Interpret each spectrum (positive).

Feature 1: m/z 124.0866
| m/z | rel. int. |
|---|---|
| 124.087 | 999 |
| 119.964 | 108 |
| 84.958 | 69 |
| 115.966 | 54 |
Ion formula probably C6H10N3+. RT 376 s.

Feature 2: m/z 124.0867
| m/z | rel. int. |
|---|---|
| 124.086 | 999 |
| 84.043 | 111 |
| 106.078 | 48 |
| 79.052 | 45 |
Ion C6H10N3+, likely [M+H]+ of C6H9N3; structure open. RT 381 s.

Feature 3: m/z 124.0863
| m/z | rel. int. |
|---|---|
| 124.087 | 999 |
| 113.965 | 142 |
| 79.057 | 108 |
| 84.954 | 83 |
Ion formula probably C6H10N3+. RT 382 s.

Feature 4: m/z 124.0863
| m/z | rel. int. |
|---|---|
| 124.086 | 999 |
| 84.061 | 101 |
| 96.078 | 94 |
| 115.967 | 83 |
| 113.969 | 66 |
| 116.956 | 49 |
Composition C6H10N3+; not identified further. This scan alone may not settle the call. RT 395 s.

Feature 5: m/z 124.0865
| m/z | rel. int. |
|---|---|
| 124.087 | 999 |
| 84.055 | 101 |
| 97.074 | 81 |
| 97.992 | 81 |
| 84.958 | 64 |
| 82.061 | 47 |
Ion C6H10N3+, likely [M+H]+ of C6H9N3; structure open. RT 404 s.

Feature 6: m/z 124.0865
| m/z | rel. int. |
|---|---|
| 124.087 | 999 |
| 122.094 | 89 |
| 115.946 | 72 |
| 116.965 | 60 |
Ion formula probably C6H10N3+. RT 414 s.

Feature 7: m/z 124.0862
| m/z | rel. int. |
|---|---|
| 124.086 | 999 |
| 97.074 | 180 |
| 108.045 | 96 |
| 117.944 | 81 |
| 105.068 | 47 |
Ion formula probably C6H10N3+. This scan alone may not settle the call. RT 415 s.

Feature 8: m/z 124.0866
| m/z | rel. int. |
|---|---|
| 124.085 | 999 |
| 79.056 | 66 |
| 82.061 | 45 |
Composition C6H10N3+; not identified further. This scan alone may not settle the call. RT 424 s.

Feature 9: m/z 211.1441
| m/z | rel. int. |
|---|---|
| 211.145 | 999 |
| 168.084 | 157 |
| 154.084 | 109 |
Composition C11H19N2O2+; not identified further. This scan alone may not settle the call. RT 440 s.

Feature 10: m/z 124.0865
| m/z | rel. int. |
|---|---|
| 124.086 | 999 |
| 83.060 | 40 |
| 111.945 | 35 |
Ion formula probably C6H10N3+. This scan alone may not settle the call. RT 447 s.
Peaks:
  m/z 83.060 C4H7N2+
  m/z 124.086 precursor

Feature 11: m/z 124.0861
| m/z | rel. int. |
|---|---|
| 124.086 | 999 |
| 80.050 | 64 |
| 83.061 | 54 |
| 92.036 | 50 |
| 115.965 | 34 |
Ion formula probably C6H10N3+. RT 447 s.
Peaks:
  m/z 80.050 C5H6N+
  m/z 83.061 C4H7N2+
  m/z 92.036 C5H4N2+•
  m/z 124.086 precursor

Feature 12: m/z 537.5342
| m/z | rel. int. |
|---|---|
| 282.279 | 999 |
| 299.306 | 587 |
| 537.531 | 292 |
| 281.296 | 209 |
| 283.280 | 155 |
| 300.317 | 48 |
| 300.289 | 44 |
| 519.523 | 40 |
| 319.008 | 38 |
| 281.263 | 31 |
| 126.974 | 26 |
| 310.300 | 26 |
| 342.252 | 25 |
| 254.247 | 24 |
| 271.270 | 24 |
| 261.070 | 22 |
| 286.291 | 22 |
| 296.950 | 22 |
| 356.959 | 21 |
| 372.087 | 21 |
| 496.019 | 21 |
[M+H]+ of C34H68N2O2; a weak lead is N-[2-(hexadecanoylamino)ethyl]hexadecanamide, CCCCCCCCCCCCCCCC(=O)NCCNC(=O)CCCCCCCCCCCCCCC or something close to it. Likely class: Fatty Acyls. RT 448 s.
Peaks:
  m/z 281.296 C18H37N2+
  m/z 282.279 C18H36NO+
  m/z 299.306 C18H39N2O+
  m/z 300.289 C18H38NO2+
  m/z 519.523 C34H67N2O+
  m/z 537.531 precursor
Ranked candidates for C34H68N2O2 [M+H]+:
  0.65 N-[2-(hexadecanoylamino)ethyl]hexadecanamide, CCCCCCCCCCCCCCCC(=O)NCCNC(=O)CCCCCCCCCCCCCCC
  0.35 none of these

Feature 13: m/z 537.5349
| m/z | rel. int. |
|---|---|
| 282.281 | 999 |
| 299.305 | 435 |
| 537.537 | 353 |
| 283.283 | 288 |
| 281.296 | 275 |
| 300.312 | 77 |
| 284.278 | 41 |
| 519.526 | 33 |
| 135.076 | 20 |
Composition C34H69N2O2+; not identified further. This scan alone may not settle the call. RT 448 s.

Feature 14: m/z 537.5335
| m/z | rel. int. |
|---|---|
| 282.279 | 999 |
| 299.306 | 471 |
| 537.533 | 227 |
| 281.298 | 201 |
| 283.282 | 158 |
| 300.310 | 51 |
[M+H]+ of C34H68N2O2; a weak lead is N-[2-(hexadecanoylamino)ethyl]hexadecanamide, CCCCCCCCCCCCCCCC(=O)NCCNC(=O)CCCCCCCCCCCCCCC or something close to it. Likely class: Fatty Acyls. This scan alone may not settle the call. RT 449 s.
Peaks:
  m/z 282.279 C18H36NO+
  m/z 299.306 C18H39N2O+
  m/z 537.533 precursor
Ranked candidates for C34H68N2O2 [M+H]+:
  0.63 N-[2-(hexadecanoylamino)ethyl]hexadecanamide, CCCCCCCCCCCCCCCC(=O)NCCNC(=O)CCCCCCCCCCCCCCC
  0.37 none of these

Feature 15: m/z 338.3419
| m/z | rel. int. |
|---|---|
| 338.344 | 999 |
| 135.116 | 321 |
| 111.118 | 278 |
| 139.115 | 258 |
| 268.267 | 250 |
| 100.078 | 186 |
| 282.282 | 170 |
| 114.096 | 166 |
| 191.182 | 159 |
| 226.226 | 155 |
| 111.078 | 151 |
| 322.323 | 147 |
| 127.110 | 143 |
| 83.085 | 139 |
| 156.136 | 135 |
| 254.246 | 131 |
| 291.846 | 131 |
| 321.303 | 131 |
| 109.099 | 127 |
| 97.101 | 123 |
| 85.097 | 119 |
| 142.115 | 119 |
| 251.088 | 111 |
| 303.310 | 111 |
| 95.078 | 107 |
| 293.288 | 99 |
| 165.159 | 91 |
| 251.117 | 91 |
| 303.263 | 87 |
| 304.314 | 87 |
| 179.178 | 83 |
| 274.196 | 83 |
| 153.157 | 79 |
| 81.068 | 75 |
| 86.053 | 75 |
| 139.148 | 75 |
Low-mass fragments fit 139.148 C10H19+, 97.101 C7H13+, 83.085 C6H11+. RT 465 s.

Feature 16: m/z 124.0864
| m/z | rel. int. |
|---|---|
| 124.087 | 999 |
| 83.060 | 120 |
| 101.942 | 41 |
Composition C6H10N3+; not identified further. This scan alone may not settle the call. RT 470 s.
Peaks:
  m/z 83.060 C4H7N2+
  m/z 124.087 precursor

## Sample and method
Study organism: Homo sapiens
Instrument: maXis
Run details: material: culture supernatant; method: C18 reverse phase, positive ESI, maXis Impact HD; medium: brain heart infusion broth; strain: Staphylococcus epidermidis SK135; extract: SPE, 100% methanol elution; setting: aerobic
Data set: HMP cultures full set
